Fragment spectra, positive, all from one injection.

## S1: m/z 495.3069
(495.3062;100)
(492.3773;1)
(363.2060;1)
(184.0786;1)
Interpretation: Ion formula C29H45NaO3P+; adduct and structure open. This ion alone may not settle the call. Retention 9.3 min.

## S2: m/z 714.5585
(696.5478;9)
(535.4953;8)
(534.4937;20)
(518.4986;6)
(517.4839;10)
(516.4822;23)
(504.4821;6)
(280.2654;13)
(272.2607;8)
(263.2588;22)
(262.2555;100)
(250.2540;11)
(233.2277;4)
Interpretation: Tentatively the lipid HexCer 34:2;O3 (C40H75NO9, [M+H]+). Retention 9.5 min.
Peak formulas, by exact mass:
- m/z 233.2277 C17H29+
- m/z 250.2540 C17H32N+
- m/z 262.2555 C18H32N+
- m/z 272.2607 C16H34NO2+
- m/z 280.2654 C18H34NO+
- m/z 504.4821 C33H62NO2+
- m/z 516.4822 C34H62NO2+
- m/z 518.4986 C34H64NO2+
- m/z 534.4937 C34H64NO3+
- m/z 696.5478 C40H74NO8+ (H2O lost)

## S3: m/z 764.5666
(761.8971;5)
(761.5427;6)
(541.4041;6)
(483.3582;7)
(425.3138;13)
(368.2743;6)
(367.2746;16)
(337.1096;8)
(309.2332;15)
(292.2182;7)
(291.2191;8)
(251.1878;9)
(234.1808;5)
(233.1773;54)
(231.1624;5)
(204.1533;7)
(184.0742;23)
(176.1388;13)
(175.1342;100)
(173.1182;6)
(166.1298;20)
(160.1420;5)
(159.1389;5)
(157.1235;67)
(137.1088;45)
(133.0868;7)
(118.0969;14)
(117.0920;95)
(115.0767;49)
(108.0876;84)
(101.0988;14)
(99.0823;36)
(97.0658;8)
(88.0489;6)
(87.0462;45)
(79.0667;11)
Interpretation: Tentatively the lipid PC O-36:6 (C44H78NO7P, [M+H]+). A better scan would help confirm this. Retention 9.6 min.
Peak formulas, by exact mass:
- m/z 87.0462 C4H7O2+
- m/z 97.0658 C6H9O+
- m/z 99.0823 C6H11O+
- m/z 115.0767 C6H11O2+
- m/z 117.0920 C6H13O2+
- m/z 157.1235 C9H17O2+
- m/z 159.1389 C9H19O2+
- m/z 173.1182 C9H17O3+
- m/z 175.1342 C9H19O3+
- m/z 184.0742 C5H15NO4P+
- m/z 233.1773 C12H25O4+
- m/z 541.4041 C31H58O5P+

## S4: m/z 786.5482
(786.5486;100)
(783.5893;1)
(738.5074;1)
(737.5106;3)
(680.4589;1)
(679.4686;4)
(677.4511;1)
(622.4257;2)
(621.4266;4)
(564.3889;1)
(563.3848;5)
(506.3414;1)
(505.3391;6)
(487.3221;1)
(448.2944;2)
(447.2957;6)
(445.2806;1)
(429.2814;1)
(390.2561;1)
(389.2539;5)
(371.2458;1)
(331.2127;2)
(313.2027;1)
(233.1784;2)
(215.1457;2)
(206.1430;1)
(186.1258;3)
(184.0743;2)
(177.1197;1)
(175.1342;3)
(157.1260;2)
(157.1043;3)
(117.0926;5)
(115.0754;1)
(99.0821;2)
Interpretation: Best ion formula, uncertain: C44H78NNaO7P+. This ion alone may not settle the call. Retention 9.6 min.
Peak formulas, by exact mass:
- m/z 99.0821 C6H11O+
- m/z 115.0754 C6H11O2+
- m/z 117.0926 C6H13O2+
- m/z 175.1342 C9H19O3+
- m/z 186.1258 C11H17NNa+
- m/z 215.1457 C15H19O+
- m/z 448.2944 C24H44NNaO3P+
- m/z 786.5486 C44H78NNaO7P+ (precursor)

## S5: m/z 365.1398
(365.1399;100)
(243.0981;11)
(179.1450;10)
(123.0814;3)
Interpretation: Best ion formula, uncertain: C20H22NaO5+. A better scan would help confirm this. Retention 9.3 min.
Peak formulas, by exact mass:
- m/z 123.0814 C8H11O+
- m/z 179.1450 C12H19O+
- m/z 243.0981 C13H16NaO3+
- m/z 365.1399 C20H22NaO5+ (precursor)

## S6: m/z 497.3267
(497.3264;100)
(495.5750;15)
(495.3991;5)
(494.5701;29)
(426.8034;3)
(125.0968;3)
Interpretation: Ion formula C29H46NaO5+; adduct and structure open. This ion alone may not settle the call. Retention 9.7 min.

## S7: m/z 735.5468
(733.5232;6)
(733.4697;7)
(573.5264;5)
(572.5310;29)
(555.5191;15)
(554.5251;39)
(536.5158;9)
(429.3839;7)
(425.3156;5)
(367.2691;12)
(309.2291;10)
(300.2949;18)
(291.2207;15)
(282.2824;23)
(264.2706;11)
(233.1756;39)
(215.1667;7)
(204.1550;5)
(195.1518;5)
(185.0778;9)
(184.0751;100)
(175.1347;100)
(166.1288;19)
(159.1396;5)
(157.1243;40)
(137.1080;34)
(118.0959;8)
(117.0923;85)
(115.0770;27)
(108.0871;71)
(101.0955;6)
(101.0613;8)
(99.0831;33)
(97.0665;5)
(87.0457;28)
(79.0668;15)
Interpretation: Best ion formula, uncertain: C42H76N2O6P+. A better scan would help confirm this. Retention 9.4 min.
Peak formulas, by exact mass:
- m/z 87.0457 C4H7O2+
- m/z 97.0665 C6H9O+
- m/z 101.0613 C5H9O2+
- m/z 101.0955 C6H13O+
- m/z 115.0770 C6H11O2+
- m/z 117.0923 C6H13O2+
- m/z 157.1243 C9H17O2+
- m/z 159.1396 C9H19O2+
- m/z 264.2706 C18H34N+
- m/z 282.2824 C18H36NO+
- m/z 367.2691 C25H35O2+
- m/z 536.5158 C38H66N+

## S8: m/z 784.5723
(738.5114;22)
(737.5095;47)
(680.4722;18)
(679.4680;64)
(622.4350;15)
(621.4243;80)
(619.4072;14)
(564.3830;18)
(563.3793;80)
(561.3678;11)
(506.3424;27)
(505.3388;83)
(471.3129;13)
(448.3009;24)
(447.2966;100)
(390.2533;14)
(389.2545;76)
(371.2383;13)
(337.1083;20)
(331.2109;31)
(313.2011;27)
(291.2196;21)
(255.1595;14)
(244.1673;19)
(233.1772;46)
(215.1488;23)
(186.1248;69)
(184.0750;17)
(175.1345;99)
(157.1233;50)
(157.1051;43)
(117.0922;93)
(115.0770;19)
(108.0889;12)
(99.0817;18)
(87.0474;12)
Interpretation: Tentatively arachidonoyl monothiophosphatidylcholine, CCCCCC=CCC=CCC=CCC=CCCCC(=O)SC(COCCCCCCCCCCCCCCCC)COP(=O)(O)OCC[N+](C)(C)C or a related isomer (C44H83NO6PS, [M]+). A better scan would help confirm this. Retention 9.6 min.
Structure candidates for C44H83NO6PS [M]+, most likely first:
- arachidonoyl monothiophosphatidylcholine, CCCCCC=CCC=CCC=CCC=CCCCC(=O)SC(COCCCCCCCCCCCCCCCC)COP(=O)(O)OCC[N+](C)(C)C 0.33
- none of these 0.67
Peak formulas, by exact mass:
- m/z 99.0817 C6H11O+
- m/z 115.0770 C6H11O2+
- m/z 117.0922 C6H13O2+
- m/z 157.1051 C9H17S+
- m/z 157.1233 C9H17O2+
- m/z 175.1345 C9H19O3+
- m/z 215.1488 C12H23OS+
- m/z 389.2545 C24H37O2S+
- m/z 447.2966 C27H43O3S+
- m/z 622.4350 C32H65NO6PS+

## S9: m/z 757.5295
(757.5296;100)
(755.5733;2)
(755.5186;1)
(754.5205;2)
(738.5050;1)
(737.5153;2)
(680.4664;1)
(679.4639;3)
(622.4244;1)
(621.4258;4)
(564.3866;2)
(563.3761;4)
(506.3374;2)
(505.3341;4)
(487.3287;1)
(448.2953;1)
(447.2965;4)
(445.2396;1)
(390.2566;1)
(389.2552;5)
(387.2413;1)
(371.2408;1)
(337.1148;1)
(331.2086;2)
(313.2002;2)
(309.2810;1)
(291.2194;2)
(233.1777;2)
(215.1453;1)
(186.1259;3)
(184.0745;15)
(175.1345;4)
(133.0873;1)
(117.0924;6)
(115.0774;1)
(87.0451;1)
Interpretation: Best ion formula, uncertain: C42H75N2NaO6P+. This ion alone may not settle the call. Retention 9.4 min.
Peak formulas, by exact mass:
- m/z 87.0451 C4H7O2+
- m/z 115.0774 C6H11O2+
- m/z 117.0924 C6H13O2+
- m/z 175.1345 C9H19O3+
- m/z 186.1259 C11H17NNa+
- m/z 215.1453 C15H19O+
- m/z 757.5296 C42H75N2NaO6P+ (precursor)

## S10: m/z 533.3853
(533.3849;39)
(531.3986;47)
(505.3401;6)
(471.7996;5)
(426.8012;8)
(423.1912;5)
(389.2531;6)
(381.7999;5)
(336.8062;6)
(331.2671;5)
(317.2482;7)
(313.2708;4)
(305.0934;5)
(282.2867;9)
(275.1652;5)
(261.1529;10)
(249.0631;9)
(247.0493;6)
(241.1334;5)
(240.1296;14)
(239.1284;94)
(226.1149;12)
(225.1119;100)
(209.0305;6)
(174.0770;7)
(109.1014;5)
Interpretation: Best ion formula, uncertain: C30H54NaO6+. This ion alone may not settle the call. Retention 9.7 min.
Peak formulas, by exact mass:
- m/z 109.1014 C8H13+
- m/z 261.1529 C16H21O3+
- m/z 331.2671 C22H35O2+
- m/z 533.3849 C30H54NaO6+ (precursor)

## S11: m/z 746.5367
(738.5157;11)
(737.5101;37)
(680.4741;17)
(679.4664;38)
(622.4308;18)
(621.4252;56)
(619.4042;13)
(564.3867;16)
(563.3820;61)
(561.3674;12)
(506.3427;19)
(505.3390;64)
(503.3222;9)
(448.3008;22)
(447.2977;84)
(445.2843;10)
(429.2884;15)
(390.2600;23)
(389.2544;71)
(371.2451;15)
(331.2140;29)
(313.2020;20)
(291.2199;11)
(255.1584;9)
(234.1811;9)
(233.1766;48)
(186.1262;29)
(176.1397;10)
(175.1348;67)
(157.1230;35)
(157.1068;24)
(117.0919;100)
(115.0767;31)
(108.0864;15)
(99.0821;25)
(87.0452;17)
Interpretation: Small ions: 87.0452 C4H7O2+. Formula candidates: C47H72NO6+ 0.10. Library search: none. Retention 9.5 min.

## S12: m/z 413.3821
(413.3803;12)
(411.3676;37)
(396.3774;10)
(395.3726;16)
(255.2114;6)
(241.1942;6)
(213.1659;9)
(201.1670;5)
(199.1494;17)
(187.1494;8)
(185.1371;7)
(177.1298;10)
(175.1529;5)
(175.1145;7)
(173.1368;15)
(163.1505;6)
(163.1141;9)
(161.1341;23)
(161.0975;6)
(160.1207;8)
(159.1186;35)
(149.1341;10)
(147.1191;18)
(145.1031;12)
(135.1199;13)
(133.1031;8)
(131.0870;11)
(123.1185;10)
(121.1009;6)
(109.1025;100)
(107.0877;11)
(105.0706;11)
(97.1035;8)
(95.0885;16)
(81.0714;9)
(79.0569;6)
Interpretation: Ion formula C29H49O+; adduct and structure open. A better scan would help confirm this. Retention 9.3 min.
Peak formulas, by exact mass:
- m/z 81.0714 C6H9+
- m/z 97.1035 C7H13+
- m/z 105.0706 C8H9+
- m/z 107.0877 C8H11+
- m/z 109.1025 C8H13+
- m/z 121.1009 C9H13+
- m/z 123.1185 C9H15+
- m/z 131.0870 C10H11+
- m/z 133.1031 C10H13+
- m/z 145.1031 C11H13+
- m/z 147.1191 C11H15+
- m/z 149.1341 C11H17+
- m/z 159.1186 C12H15+
- m/z 161.0975 C11H13O+
- m/z 161.1341 C12H17+
- m/z 163.1141 C11H15O+
- m/z 163.1505 C12H19+
- m/z 175.1145 C12H15O+
- m/z 177.1298 C12H17O+
- m/z 187.1494 C14H19+
- m/z 199.1494 C15H19+
- m/z 201.1670 C15H21+
- m/z 213.1659 C16H21+
- m/z 241.1942 C18H25+
- m/z 255.2114 C19H27+
- m/z 395.3726 C29H47+ (H2O lost)
- m/z 413.3803 C29H49O+ (precursor)

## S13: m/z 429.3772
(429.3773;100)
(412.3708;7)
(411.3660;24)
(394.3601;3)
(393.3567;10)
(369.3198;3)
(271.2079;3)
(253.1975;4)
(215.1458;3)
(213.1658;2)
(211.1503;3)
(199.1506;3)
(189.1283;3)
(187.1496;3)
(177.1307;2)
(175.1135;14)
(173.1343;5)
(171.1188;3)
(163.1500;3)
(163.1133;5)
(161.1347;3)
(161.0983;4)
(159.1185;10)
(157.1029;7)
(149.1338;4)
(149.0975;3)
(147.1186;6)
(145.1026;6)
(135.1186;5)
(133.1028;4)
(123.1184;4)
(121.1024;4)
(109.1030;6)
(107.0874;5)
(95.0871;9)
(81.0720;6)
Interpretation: Tentatively CCC(CCC(C)C1CCC2C3C(=O)C=C4CC(O)CCC4(C)C3CCC12C)C(C)C or a related isomer (C29H48O2, [M+H]+). Retention 9.4 min.
Structure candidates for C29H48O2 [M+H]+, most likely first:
- CCC(CCC(C)C1CCC2C3C(=O)C=C4CC(O)CCC4(C)C3CCC12C)C(C)C 0.35
- CCC(CCC(C)C1CCC2C3C(C=O)=C4CC(O)CCC4(C)C3CCC12C)C(C)C 0.07
- Stigmastane-3,6-dione, CCC(CCC(C)C1CCC2C3CC(=O)C4CC(=O)CCC4(C)C3CCC12C)C(C)C 0.05
- none of these 0.53
Peak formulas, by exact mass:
- m/z 81.0720 C6H9+
- m/z 95.0871 C7H11+
- m/z 107.0874 C8H11+
- m/z 109.1030 C8H13+
- m/z 121.1024 C9H13+
- m/z 123.1184 C9H15+
- m/z 133.1028 C10H13+
- m/z 135.1186 C10H15+
- m/z 145.1026 C11H13+
- m/z 147.1186 C11H15+
- m/z 149.0975 C10H13O+
- m/z 149.1338 C11H17+
- m/z 157.1029 C12H13+
- m/z 159.1185 C12H15+
- m/z 161.0983 C11H13O+
- m/z 161.1347 C12H17+
- m/z 163.1133 C11H15O+
- m/z 163.1500 C12H19+
- m/z 171.1188 C13H15+
- m/z 173.1343 C13H17+
- m/z 175.1135 C12H15O+
- m/z 187.1496 C14H19+
- m/z 189.1283 C13H17O+
- m/z 199.1506 C15H19+
- m/z 211.1503 C16H19+
- m/z 213.1658 C16H21+
- m/z 215.1458 C15H19O+
- m/z 271.2079 C19H27O+
- m/z 369.3198 C26H41O+ (C3H8O lost)
- m/z 393.3567 C29H45+ (2 H2O lost)
- m/z 411.3660 C29H47O+ (H2O lost)
- m/z 429.3773 C29H49O2+ (precursor)

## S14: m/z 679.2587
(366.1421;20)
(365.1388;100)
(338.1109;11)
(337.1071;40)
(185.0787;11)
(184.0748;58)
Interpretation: Formula candidates: C31H44NaO15+ 0.10. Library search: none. Retention 9.6 min.

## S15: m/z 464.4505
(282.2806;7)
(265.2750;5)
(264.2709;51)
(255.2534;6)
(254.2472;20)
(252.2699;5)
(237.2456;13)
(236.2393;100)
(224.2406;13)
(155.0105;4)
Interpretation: Tentatively the lipid Cer 30:1;O2 (C30H59NO3, [M+H-H2O]+). Retention 9.7 min.
Peak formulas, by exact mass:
- m/z 224.2406 C15H30N+
- m/z 236.2393 C16H30N+
- m/z 252.2699 C17H34N+
- m/z 254.2472 C16H32NO+
- m/z 264.2709 C18H34N+
- m/z 282.2806 C18H36NO+

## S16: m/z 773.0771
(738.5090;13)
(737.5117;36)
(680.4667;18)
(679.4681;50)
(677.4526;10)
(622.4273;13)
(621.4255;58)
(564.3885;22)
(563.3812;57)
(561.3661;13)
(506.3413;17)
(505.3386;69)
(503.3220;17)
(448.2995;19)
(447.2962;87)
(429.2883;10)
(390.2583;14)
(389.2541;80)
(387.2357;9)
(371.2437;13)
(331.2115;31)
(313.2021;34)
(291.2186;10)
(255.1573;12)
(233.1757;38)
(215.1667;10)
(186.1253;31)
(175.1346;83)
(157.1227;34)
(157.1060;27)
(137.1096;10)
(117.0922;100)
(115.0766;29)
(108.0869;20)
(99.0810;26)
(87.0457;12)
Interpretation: Small ions: 137.1096 C8H13N2+, 87.0457 C4H7O2+. No formula scored well. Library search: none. Retention 9.7 min.

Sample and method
Species: Homo sapiens
Acquired on: maXis
Preparation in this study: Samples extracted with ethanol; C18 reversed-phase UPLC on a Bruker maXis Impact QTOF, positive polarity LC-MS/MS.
Material: feces
Clinical group: healthy late preterm infant
Method: C18 RP-UPLC maXis Impact positive mode
Tags: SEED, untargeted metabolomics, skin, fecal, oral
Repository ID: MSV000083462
